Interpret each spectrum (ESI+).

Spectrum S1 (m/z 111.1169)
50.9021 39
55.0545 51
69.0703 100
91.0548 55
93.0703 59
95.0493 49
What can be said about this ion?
The ion is C8H15+. RT 4.2 min. CE 35.

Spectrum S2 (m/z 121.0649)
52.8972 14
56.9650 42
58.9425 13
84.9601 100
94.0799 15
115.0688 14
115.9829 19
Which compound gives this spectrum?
Tentative composition C8H9O+. May be an in-source fragment. Some main peaks are unassigned, so the spectrum may be mixed. The spectrum may be mixed. RT 4.2 min. CE 35.

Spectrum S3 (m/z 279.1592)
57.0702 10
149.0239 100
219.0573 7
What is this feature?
Likely Dibutyl phthalate, CCCCOC(=O)c1ccccc1C(=O)OCCCC or a close isomer (C16H22O4, [M+H]+). Class: Benzene and substituted derivatives. (p = 0.82). RT 4.2 min. CE 35.
Structure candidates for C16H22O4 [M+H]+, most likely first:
- Dibutyl phthalate, CCCCOC(=O)c1ccccc1C(=O)OCCCC 0.82
- Diisobutyl phthalate, CC(C)COC(=O)c1ccccc1C(=O)OCC(C)C 0.06
- not listed 0.12

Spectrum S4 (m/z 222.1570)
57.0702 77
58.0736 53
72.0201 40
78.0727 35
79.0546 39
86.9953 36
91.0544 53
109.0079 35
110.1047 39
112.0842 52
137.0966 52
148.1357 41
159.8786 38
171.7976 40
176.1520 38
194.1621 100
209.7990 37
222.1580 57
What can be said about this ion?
The ion is C14H21O2+. What was isolated is the M+1 isotope of that ion. RT 4.2 min. CE 35.

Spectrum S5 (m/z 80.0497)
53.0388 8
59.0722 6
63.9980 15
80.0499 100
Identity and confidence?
Tentative composition C5H6N+. RT 4.2 min. CE 35.

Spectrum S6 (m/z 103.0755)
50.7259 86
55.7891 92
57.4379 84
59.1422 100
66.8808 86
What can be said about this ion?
Tentative composition C5H11O2+. This scan alone may not settle the call. Some main peaks are unassigned, so the spectrum may be mixed. The spectrum may be mixed. RT 4.2 min. CE 35.

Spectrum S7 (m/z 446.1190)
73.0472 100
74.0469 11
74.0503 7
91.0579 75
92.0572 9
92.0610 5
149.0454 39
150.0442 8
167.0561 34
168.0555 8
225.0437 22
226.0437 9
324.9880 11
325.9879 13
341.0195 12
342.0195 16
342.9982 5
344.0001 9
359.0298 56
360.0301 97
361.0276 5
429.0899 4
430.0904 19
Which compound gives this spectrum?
Likely siloxane background ion. (p = 0.95). RT 4.2 min. CE 35.

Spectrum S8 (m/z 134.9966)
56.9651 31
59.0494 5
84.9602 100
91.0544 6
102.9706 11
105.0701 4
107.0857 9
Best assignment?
Likely inorganic or metal-containing ion. (p = 0.80) The spectrum may be mixed. RT 4.2 min. CE 35.

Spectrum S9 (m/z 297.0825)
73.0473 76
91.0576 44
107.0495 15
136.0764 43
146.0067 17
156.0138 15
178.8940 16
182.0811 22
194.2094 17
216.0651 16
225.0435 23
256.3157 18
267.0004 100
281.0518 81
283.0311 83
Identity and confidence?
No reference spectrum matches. Formula: undetermined. The spectrum may be mixed. RT 4.2 min. CE 35.

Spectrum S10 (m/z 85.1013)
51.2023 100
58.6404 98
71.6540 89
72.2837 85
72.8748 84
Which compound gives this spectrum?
Tentative composition C6H13+. This scan alone may not settle the call. Some main peaks are unassigned, so the spectrum may be mixed. The spectrum may be mixed. RT 4.2 min. CE 35.

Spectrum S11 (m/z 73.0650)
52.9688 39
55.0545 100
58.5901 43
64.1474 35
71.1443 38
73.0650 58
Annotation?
The ion is C4H9O+. This scan alone may not settle the call. RT 4.3 min. CE 35.

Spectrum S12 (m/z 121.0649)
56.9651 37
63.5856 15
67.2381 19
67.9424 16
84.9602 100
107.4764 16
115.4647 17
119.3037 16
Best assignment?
Tentative composition C8H9O+. May be an in-source fragment. Some main peaks are unassigned, so the spectrum may be mixed. The spectrum may be mixed. RT 4.3 min. CE 35.

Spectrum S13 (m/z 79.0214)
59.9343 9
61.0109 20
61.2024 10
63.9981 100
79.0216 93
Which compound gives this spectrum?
Tentatively Dimethyl sulfoxide, C[S+](C)[O-] (C2H6OS, [M+H]+). (p = 0.67). RT 4.3 min. CE 35.
Structure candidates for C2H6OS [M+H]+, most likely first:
- Dimethyl sulfoxide, C[S+](C)[O-] 0.67
- 2-Mercaptoethanol, OCCS 0.15
- CC[SH]=O 0.06
- not listed 0.12

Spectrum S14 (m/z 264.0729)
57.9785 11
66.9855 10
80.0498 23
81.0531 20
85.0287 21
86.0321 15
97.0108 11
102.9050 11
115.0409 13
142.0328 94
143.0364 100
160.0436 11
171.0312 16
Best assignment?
The ion is C9H15N2O5S+. Class: Carboxylic acids and derivatives. What was isolated is the M+1 isotope of that ion. (p = 0.97). RT 4.3 min. CE 35.

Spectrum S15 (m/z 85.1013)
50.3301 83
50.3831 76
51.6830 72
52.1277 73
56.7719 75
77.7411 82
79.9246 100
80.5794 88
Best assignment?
Tentative composition C6H13+. This scan alone may not settle the call. Some main peaks are unassigned, so the spectrum may be mixed. The spectrum may be mixed. RT 4.3 min. CE 35.

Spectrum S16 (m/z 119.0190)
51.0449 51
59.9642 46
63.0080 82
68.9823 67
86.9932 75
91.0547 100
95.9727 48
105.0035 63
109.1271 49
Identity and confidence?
Likely magnesium adduct ion: MgC2H7O4+. This scan alone may not settle the call. (p = 0.73). RT 4.3 min. CE 35.

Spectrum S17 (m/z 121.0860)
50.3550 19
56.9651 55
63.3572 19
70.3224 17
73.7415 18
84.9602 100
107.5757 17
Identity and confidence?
Tentative composition C5H13O3+. Some main peaks are unassigned, so the spectrum may be mixed. The spectrum may be mixed. RT 4.3 min. CE 35.

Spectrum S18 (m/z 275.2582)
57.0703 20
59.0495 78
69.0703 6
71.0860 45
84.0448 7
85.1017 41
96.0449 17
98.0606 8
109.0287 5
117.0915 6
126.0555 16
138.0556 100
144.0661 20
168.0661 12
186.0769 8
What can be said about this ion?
C16H35O3+; most likely C16H34O3 as [M+H]+. No structure assigned. (p = 0.72). RT 4.4 min. CE 35.
Structure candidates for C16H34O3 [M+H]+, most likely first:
- 1-(1-decoxypropan-2-yloxy)propan-2-ol, CCCCCCCCCCOCC(C)OCC(C)O 0.34
- 2-(2-decoxypropoxy)propan-1-ol, CCCCCCCCCCOC(C)COC(C)CO 0.06
- not listed 0.60

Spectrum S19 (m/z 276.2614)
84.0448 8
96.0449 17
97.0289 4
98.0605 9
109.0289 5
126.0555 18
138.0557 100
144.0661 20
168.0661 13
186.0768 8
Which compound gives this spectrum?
Tentative composition C16H35O3+. What was isolated is the M+1 isotope of that ion. The spectrum may be mixed. RT 4.4 min. CE 35.

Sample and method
Source: Vibrio cholerae
Mass spectrometer: Thermo Fusion Orbitrap
Sample: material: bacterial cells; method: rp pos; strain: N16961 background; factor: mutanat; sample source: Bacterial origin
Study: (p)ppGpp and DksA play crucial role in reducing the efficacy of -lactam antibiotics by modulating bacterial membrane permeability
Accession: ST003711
